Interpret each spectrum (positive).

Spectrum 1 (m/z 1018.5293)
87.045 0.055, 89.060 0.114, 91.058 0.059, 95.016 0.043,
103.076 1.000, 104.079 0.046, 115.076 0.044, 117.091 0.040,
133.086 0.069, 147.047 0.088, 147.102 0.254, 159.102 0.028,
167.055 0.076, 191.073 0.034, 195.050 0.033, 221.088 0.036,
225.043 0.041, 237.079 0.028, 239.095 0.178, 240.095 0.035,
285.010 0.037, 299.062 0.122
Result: Small ions: 89.060 C4H9O2+, 87.045 C4H7O2+. It comes off at 9.6 min.

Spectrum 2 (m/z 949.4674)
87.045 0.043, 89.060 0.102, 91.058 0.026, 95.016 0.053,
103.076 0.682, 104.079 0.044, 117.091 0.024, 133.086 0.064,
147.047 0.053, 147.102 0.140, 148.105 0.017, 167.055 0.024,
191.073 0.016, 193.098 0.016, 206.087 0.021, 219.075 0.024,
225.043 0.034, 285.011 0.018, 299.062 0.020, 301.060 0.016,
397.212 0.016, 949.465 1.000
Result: Small ions: 89.060 C4H9O2+, 87.045 C4H7O2+. It comes off at 9.1 min.

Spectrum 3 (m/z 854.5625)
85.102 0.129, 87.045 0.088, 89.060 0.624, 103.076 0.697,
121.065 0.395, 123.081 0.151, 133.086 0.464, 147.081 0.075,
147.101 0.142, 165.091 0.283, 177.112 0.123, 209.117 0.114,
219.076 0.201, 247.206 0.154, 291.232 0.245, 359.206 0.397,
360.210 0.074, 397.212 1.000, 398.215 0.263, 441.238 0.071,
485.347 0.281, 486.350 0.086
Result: Small ions: 89.060 C4H9O2+, 87.045 C4H7O2+, 85.102 C6H13+. Often a marker: 89.060 (polyethylene glycol unit); isomers are possible. It comes off at 8.9 min.

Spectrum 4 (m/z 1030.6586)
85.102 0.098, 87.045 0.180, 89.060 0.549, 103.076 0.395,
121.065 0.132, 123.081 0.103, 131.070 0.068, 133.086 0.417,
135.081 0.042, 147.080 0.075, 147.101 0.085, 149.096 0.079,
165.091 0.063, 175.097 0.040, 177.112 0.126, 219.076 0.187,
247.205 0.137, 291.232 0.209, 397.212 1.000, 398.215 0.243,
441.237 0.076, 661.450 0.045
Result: Small ions: 89.060 C4H9O2+, 87.045 C4H7O2+, 85.102 C6H13+. Often a marker: 89.060 (polyethylene glycol unit); isomers are possible. It comes off at 8.9 min.

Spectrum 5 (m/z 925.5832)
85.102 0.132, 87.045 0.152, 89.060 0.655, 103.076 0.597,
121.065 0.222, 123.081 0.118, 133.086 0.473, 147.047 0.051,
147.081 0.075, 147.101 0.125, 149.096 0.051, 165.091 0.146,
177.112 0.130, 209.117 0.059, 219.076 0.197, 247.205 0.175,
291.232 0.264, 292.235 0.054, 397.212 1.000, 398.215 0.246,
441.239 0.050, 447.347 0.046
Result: Small ions: 89.060 C4H9O2+, 87.045 C4H7O2+, 85.102 C6H13+. Often a marker: 89.060 (polyethylene glycol unit); isomers are possible. It comes off at 8.9 min.

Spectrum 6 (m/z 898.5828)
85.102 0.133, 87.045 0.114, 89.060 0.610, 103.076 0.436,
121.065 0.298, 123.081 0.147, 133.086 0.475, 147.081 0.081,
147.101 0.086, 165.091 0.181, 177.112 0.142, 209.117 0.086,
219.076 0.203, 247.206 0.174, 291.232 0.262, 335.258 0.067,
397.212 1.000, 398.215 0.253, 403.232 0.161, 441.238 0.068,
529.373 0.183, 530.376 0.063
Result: Small ions: 89.060 C4H9O2+, 87.045 C4H7O2+, 85.102 C6H13+. Often a marker: 89.060 (polyethylene glycol unit); isomers are possible. It comes off at 9.0 min.

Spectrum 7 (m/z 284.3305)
85.102 0.006, 99.081 0.029, 102.128 0.023 (C6H16N+), 110.073 0.013,
116.973 0.015, 172.208 0.016 (C11H26N+), 175.099 0.006, 184.209 0.013,
186.222 0.228 (C12H28N+), 187.225 0.036, 198.224 0.006, 202.111 0.005,
228.896 0.006, 233.900 0.033, 238.882 0.013, 243.137 0.005,
251.912 0.006, 261.895 0.033, 279.908 0.006, 284.331 1.000 (C19H42N+ (precursor))
Result: Best ion formula, uncertain: C19H42N+. This scan alone may not settle the call. It comes off at 10.4 min.

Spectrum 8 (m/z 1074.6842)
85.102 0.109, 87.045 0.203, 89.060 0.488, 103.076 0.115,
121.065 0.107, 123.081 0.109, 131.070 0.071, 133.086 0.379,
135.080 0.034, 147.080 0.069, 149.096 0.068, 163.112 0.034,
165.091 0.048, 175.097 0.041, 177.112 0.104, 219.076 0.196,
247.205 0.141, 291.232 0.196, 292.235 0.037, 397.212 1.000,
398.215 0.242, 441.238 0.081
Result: Small ions: 89.060 C4H9O2+, 87.045 C4H7O2+, 85.102 C6H13+. Often a marker: 89.060 (polyethylene glycol unit); isomers are possible. It comes off at 8.8 min.

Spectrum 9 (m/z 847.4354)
87.045 0.044 (C4H7O2+), 89.060 0.121 (C4H9O2+), 91.058 0.025, 95.016 0.097 (C2H7O2S+),
103.076 1.000 (C5H11O2+), 104.080 0.075, 133.086 0.078, 147.047 0.087 (C6H11O2S+),
147.102 0.196 (C7H15O3+), 167.057 0.022, 200.240 0.025, 225.043 0.081 (C7H13O6S+),
299.065 0.027, 300.064 0.020
Result: Best ion formula, uncertain: C38H71O18S+. It comes off at 10.7 min.
Structure candidates for C38H70O18S [M+H]+, most likely first: COCCOCCOCCOCCOCCOCCOCCOCCOCCOCCOCCOCCOCCOCCOCCOS(=O)(=O)c1ccc(C)cc1: 0.11; none of these: 0.89

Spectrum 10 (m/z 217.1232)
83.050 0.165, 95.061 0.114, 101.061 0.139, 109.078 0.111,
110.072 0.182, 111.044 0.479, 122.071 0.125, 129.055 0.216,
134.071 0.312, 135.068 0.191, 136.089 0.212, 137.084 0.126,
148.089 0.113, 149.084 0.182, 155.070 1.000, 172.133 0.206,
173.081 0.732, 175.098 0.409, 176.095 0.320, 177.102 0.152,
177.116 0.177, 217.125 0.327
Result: Small ions: 109.078 C6H9N2+. It comes off at 10.7 min.

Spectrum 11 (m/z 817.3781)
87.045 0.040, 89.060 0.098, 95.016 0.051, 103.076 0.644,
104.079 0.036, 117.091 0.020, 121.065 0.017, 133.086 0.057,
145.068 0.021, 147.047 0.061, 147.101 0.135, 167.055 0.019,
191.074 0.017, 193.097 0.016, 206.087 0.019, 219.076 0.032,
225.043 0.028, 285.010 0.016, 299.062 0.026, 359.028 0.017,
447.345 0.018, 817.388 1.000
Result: Small ions: 89.060 C4H9O2+, 87.045 C4H7O2+. Often a marker: 89.060 (polyethylene glycol unit); isomers are possible. It comes off at 9.3 min.

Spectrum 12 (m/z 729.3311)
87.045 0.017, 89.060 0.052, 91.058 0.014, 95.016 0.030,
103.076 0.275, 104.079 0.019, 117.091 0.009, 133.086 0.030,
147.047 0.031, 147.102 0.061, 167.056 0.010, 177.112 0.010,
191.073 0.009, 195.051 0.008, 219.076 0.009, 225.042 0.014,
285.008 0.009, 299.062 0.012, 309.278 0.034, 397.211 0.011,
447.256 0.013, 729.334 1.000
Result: Small ions: 89.060 C4H9O2+, 87.045 C4H7O2+. Often a marker: 89.060 (polyethylene glycol unit); isomers are possible. It comes off at 9.3 min.

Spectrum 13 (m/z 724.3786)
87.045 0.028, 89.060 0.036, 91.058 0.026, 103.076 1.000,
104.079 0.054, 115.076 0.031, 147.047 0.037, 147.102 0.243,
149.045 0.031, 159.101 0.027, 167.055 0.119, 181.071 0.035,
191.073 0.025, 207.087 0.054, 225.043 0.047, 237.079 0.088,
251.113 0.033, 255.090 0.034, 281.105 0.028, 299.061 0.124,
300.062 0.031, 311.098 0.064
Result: Candidate ion formulas, none certain: C33H58NO16+, score 0.18; C30H62NO16S+, score 0.15. It comes off at 9.3 min.

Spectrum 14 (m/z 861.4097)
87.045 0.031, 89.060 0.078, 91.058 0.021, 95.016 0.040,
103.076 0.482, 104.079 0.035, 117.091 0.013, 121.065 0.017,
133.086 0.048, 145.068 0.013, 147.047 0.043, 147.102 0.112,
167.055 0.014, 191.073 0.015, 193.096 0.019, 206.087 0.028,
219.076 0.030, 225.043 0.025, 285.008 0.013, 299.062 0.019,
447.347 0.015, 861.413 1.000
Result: Small ions: 89.060 C4H9O2+, 87.045 C4H7O2+. Often a marker: 89.060 (polyethylene glycol unit); isomers are possible. It comes off at 9.2 min.

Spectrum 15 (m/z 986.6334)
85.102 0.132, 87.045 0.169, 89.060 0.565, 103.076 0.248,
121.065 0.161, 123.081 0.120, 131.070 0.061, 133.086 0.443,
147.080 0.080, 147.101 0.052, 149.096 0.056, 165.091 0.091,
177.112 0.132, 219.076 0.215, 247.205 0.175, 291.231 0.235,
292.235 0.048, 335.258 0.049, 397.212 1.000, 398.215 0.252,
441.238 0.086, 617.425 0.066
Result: Small ions: 89.060 C4H9O2+, 87.045 C4H7O2+, 85.102 C6H13+. Often a marker: 89.060 (polyethylene glycol unit); isomers are possible. It comes off at 8.9 min.

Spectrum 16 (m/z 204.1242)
81.045 0.197 (C4H5N2+), 95.061 0.283 (C5H7N2+), 97.077 0.266 (C5H9N2+), 109.076 0.288 (C6H9N2+),
110.072 0.292 (C5H8N3+), 113.964 0.440, 121.076 0.194 (C7H9N2+), 122.071 0.599 (C6H8N3+),
124.087 0.297 (C6H10N3+), 131.976 0.227, 136.087 0.324 (C7H10N3+), 137.084 0.250 (C6H9N4+),
148.089 0.206 (C8H10N3+), 161.084 0.329 (C8H9N4+), 162.105 0.315, 163.098 0.947 (C8H11N4+),
164.095 0.434 (C7H10N5+), 164.107 0.209, 177.116 0.226, 187.098 0.307 (C10H11N4+),
189.116 0.208, 204.124 1.000 (C10H14N5+ (precursor))
Result: Composition C10H14N5+; not identified further. This scan alone may not settle the call. It comes off at 10.7 min.

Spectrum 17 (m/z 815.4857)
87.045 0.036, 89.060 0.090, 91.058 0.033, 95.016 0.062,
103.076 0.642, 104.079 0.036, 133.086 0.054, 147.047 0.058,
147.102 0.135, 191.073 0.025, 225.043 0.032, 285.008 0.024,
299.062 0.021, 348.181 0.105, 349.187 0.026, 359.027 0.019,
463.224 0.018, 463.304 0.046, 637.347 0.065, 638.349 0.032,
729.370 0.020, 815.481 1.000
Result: Small ions: 89.060 C4H9O2+, 87.045 C4H7O2+. It comes off at 9.0 min.

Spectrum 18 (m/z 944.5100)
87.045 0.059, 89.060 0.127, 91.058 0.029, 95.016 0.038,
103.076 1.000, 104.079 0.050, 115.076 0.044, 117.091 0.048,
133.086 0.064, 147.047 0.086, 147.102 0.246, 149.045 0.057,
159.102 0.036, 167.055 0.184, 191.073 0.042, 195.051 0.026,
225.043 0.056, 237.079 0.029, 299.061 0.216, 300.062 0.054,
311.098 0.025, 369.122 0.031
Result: Small ions: 89.060 C4H9O2+, 87.045 C4H7O2+. It comes off at 9.1 min.

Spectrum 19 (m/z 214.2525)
85.102 0.017 (C6H13+), 99.081 0.171, 100.085 0.015, 116.144 0.242 (C7H18N+),
117.148 0.029, 120.057 0.013, 128.144 0.065 (C8H18N+), 130.125 0.015,
130.161 0.016 (C8H20N+), 132.057 0.016, 134.073 0.025, 146.073 0.015,
157.026 0.022, 170.193 0.013, 173.085 0.049, 174.077 0.023,
174.092 0.023, 175.100 0.020, 188.095 0.014, 192.022 0.019,
198.225 0.025, 214.253 1.000 (C14H32N+ (precursor))
Result: Best ion formula, uncertain: C14H32N+. Likely class: Organonitrogen compounds. This scan alone may not settle the call. It comes off at 10.8 min.

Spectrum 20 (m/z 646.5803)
81.071 0.089 (C6H9+), 83.087 0.117 (C6H11+), 89.061 0.157, 93.071 0.097 (C7H9+),
95.017 0.068, 95.087 0.147 (C7H11+), 103.076 1.000 (C5H11O2+), 109.103 0.064 (C8H13+),
147.103 0.123 (C7H15O3+), 147.119 0.427 (C11H15+), 200.238 0.528 (C13H30N+), 235.054 0.204,
269.251 0.302 (C17H33O2+), 270.319 0.098 (C18H40N+), 281.251 0.118 (C18H33O2+), 291.114 0.469,
295.266 0.150 (C19H35O2+), 309.279 0.716 (C20H37O2+), 310.287 0.349, 347.182 0.406,
385.236 0.093, 441.302 0.451
Result: Best ion formula, uncertain: C41H76NO4+. This scan alone may not settle the call. It comes off at 10.5 min.

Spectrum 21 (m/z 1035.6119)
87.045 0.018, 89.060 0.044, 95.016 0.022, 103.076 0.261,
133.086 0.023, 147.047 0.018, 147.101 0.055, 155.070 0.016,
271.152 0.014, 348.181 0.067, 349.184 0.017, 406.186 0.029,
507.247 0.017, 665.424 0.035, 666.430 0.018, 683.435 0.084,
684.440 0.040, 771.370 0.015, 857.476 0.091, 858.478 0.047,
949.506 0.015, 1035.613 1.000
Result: Small ions: 89.060 C4H9O2+, 87.045 C4H7O2+. Often a marker: 89.060 (polyethylene glycol unit); isomers are possible. It comes off at 8.8 min.

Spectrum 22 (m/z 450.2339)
83.050 0.052 (C5H7O+), 111.044 0.132 (C6H7O2+), 127.075 0.037, 129.055 0.036,
155.070 1.000, 156.074 0.106, 173.081 0.222 (C8H13O4+), 174.084 0.023,
217.107 0.152 (C10H17O5+), 218.110 0.022, 261.132 0.021, 345.154 0.021,
389.180 0.090 (C18H29O9+), 390.182 0.023, 433.207 0.740 (C20H33O10+), 434.210 0.220,
435.214 0.030
Result: [M+NH4]+ of C20H32O10, probably 1,4,7,14,17,20-hexaoxacyclohexacosane-8,13,21,26-tetrone, O=C1CCCCC(=O)OCCOCCOC(=O)CCCCC(=O)OCCOCCO1. Likely class: Carboxylic acids and derivatives. It comes off at 10.4 min.
Structure candidates for C20H32O10 [M+NH4]+, most likely first: 1,4,7,14,17,20-hexaoxacyclohexacosane-8,13,21,26-tetrone, O=C1CCCCC(=O)OCCOCCOC(=O)CCCCC(=O)OCCOCCO1: 0.74; none of these: 0.26

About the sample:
Organism: Homo sapiens
Mass spectrometer: Q Exactive
Preparation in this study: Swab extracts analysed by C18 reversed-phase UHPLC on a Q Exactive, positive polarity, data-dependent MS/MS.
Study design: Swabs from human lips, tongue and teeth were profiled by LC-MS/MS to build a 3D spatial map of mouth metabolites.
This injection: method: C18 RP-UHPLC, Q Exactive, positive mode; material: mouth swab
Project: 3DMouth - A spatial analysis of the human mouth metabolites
